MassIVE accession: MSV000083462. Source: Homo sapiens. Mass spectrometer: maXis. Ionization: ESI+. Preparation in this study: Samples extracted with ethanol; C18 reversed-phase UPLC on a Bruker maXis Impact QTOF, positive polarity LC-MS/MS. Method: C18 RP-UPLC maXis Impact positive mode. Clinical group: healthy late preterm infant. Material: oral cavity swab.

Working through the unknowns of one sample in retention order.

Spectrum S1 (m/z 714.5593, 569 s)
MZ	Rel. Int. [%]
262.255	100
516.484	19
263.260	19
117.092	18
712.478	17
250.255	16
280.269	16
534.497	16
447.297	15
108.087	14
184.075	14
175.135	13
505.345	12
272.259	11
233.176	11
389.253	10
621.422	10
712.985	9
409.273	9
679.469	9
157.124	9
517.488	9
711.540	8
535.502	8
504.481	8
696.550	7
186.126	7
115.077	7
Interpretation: A weak lead: HexCer 34:2;O3, C40H75NO9, [M+H]+. This scan alone may not settle the call.
Fragment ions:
- m/z 115.077 C6H11O2+
- m/z 117.092 C6H13O2+
- m/z 157.124 C9H17O2+
- m/z 175.135 C9H19O3+
- m/z 184.075 C12H10NO+
- m/z 233.176 C12H25O4+
- m/z 250.255 C17H32N+
- m/z 262.255 C18H32N+
- m/z 272.259 C16H34NO2+
- m/z 447.297 C23H43O8+
- m/z 504.481 C33H62NO2+
- m/z 505.345 C26H49O9+
- m/z 516.484 C34H62NO2+
- m/z 696.550 C40H74NO8+

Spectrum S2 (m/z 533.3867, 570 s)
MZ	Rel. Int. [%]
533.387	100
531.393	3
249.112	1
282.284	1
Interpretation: Ion formula probably C30H54NaO6+. This ion alone may not settle the call.

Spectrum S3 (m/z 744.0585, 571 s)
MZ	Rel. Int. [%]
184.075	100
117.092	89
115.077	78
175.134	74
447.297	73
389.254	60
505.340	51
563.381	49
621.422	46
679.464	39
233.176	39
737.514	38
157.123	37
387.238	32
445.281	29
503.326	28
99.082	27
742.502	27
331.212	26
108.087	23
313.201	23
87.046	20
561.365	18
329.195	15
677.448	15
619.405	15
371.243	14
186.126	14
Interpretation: Fragments with one fitting formula: 87.046 C4H7O2+. No confident formula. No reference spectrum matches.
